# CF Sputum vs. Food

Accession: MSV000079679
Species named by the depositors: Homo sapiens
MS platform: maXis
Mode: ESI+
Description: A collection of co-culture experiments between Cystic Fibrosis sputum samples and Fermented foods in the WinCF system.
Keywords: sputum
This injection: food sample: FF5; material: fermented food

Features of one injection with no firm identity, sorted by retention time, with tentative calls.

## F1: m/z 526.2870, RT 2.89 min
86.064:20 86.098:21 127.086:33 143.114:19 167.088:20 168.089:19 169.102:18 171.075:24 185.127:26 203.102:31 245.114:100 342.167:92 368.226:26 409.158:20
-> Tentative composition C24H40N5O8+. Confidence 0.57.
Assigned peaks: 168.089 = C6H10N5O+; 169.102 = C13H13+; 171.075 = C5H9N5O2+•; 203.102 = C8H15N2O4+; 245.114 = C10H17N2O5+; 342.167 = C15H24N3O6+; 409.158 = C17H23N5O7+•

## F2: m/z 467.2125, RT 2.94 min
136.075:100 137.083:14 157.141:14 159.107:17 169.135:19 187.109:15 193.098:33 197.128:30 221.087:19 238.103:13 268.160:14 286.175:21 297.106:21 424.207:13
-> Losses from the precursor: HNCO to 424.207. Fragments with one fitting formula: 169.135 C9H17N2O+.

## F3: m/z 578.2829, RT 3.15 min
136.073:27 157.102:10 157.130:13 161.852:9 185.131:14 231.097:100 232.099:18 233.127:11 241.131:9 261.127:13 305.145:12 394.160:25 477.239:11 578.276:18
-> Tentative composition C27H40N5O9+. Confidence 0.57.
Ranked candidates for C27H39N5O9 [M+H]+: 0.10 CC(C)CC(NC(=O)C(C)N)C(=O)NC(Cc1ccc(O)cc1)C(=O)N1CCCC1C(=O)NC(CC(=O)O)C(=O)O (in silico); 0.90 other
Assigned peaks: 157.102 = C12H13+; 231.097 = C9H15N2O5+; 261.127 = C19H17O+; 305.145 = C11H21N4O6+; 394.160 = C18H24N3O7+; 477.239 = C26H31N5O4+•

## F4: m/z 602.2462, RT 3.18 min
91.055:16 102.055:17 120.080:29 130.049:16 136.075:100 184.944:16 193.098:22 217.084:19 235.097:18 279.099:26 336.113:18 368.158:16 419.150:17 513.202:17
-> Fragments with one fitting formula: 130.049 C5H8NO3+, 102.055 C4H8NO2+, 91.055 C7H7+. Possible markers: 91.055 (benzyl or tropylium).

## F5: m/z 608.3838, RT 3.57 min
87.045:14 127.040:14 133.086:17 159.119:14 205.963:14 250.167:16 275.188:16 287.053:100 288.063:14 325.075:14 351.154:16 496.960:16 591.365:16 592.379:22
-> Fragments with one fitting formula: 133.086 C6H13O3+, 127.040 C6H7O3+, 87.045 C4H7O2+. Possible markers: 133.086 (polyethylene glycol unit).

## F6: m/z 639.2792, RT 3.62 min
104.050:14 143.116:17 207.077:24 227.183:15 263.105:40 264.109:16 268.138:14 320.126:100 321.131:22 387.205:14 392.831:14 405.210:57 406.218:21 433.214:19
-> Fragments with one fitting formula: 104.050 C7H6N+.

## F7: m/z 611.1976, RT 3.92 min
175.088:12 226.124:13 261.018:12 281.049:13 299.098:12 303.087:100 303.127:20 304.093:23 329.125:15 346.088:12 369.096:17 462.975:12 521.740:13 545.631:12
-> Tentative composition C28H35O15+. A better scan would help confirm this.

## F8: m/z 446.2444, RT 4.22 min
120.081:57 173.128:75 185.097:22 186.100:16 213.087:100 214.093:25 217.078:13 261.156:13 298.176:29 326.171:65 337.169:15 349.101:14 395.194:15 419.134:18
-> Fragments with one fitting formula: 120.081 C8H10N+. Possible markers: 120.081 (phenylalanine immonium).

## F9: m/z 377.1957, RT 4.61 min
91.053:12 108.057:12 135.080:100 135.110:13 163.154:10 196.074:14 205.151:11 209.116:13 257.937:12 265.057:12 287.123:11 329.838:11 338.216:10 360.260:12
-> Tentative composition C21H29O6+.

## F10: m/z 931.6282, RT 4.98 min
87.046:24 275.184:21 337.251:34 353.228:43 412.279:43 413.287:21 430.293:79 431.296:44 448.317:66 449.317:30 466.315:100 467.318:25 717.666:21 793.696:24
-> Ion formula C52H87N2O12+; adduct and structure open. A better scan would help confirm this. Confidence 0.96.
Assigned peaks: 275.184 = C14H27O5+; 337.251 = C19H33N2O3+; 413.287 = C18H41N2O8+; 431.296 = C30H39O2+; 449.317 = C29H41N2O2+

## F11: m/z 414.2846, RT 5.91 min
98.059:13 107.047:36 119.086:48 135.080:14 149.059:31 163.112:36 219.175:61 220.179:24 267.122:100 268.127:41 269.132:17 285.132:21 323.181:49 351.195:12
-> Tentative composition C22H40NO6+. Another ion of the same compound would help confirm this. Much of the strong signal is not assigned to this ion.

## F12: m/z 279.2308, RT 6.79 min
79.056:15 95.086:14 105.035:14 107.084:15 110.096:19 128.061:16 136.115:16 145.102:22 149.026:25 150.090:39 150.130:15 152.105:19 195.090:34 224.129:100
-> Fragments with one fitting formula: 95.086 C7H11+.

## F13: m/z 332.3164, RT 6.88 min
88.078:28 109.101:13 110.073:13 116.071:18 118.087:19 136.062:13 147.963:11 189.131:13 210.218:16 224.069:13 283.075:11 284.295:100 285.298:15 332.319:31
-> Ranked ion formulas (unconfirmed): C19H42NO3+ (37% of fragment height). Fragments with one fitting formula: 118.087 C5H12NO2+, 116.071 C5H10NO2+, 109.101 C8H13+.

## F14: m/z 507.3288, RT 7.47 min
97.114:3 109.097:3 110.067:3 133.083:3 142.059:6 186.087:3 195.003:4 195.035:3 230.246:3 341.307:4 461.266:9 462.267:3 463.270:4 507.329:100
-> Tentative composition C27H48NaO7+. Another ion of the same compound would help confirm this.

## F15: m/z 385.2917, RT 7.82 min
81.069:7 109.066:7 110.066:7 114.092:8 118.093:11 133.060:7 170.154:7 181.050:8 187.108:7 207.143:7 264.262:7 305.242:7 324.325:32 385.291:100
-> Fragments with one fitting formula: 170.154 C10H20NO+, 114.092 C6H12NO+, 109.066 C7H9O+.

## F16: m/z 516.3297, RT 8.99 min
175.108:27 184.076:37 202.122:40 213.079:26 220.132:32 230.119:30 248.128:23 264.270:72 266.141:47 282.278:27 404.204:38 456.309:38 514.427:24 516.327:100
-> Losses from the precursor: C2H4O2 to 456.309.

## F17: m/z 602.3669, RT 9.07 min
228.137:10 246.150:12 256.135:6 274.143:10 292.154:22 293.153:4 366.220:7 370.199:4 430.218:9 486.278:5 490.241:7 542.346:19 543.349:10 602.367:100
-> Losses from the precursor: C2H4O2 to 542.346.

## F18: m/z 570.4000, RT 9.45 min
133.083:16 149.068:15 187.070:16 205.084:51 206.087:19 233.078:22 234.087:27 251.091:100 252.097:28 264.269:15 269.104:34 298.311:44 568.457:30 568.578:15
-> No annotation.

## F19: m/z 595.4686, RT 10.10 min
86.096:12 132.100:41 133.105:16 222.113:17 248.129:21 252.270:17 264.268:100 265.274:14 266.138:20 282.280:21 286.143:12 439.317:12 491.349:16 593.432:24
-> Tentative composition C34H63N2O6+. Confidence 0.54.
Assigned peaks: 86.096 = C5H12N+; 222.113 = C12H16NO3+; 248.129 = C14H18NO3+; 252.270 = C17H34N+; 264.268 = C18H34N+; 266.138 = C14H20NO4+; 282.280 = C18H36NO+; 286.143 = C14H22O6+•; 439.317 = C24H43N2O5+

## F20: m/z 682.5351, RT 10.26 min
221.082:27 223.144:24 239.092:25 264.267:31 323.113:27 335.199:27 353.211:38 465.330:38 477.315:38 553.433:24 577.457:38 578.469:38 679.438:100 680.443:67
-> No annotation.

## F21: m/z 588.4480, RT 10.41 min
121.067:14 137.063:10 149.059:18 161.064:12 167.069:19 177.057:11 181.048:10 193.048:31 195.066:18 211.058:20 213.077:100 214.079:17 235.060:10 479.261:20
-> No annotation.

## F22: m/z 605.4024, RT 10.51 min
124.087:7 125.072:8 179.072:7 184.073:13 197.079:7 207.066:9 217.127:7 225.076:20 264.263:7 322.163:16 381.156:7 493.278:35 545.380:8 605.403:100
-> Fragments with one fitting formula: 125.072 C6H9N2O+, 124.087 C6H10N3+.

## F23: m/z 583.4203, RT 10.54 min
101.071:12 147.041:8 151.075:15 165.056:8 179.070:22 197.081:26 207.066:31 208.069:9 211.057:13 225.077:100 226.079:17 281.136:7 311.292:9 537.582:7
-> Fragments with one fitting formula: 101.071 C4H9N2O+.

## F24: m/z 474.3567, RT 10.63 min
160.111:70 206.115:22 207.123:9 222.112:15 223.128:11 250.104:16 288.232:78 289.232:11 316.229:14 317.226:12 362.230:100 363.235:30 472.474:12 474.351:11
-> No confident match or formula.

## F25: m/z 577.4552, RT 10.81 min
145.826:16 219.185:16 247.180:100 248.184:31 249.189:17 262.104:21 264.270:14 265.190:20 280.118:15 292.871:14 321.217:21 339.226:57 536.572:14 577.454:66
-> Unknown.

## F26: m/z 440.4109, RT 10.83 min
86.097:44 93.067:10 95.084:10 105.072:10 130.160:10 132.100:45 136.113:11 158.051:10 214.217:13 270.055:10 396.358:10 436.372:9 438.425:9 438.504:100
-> Tentative composition C27H54NO3+. Much of the strong signal is not assigned to this ion.

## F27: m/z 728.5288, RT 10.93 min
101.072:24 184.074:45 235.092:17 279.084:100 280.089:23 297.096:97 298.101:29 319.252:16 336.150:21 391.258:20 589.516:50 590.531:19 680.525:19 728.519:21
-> Losses from the precursor: CH4S to 680.525.

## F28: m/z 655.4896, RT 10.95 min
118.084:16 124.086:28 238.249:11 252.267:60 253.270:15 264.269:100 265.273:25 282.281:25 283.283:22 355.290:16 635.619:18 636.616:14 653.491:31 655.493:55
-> Tentative composition C36H67N2O8+.

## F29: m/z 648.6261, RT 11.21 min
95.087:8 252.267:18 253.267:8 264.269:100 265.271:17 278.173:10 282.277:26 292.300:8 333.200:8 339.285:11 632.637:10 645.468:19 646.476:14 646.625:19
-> Likely formula C42H81NO3 ([M+H]+, ion C42H82NO3+).
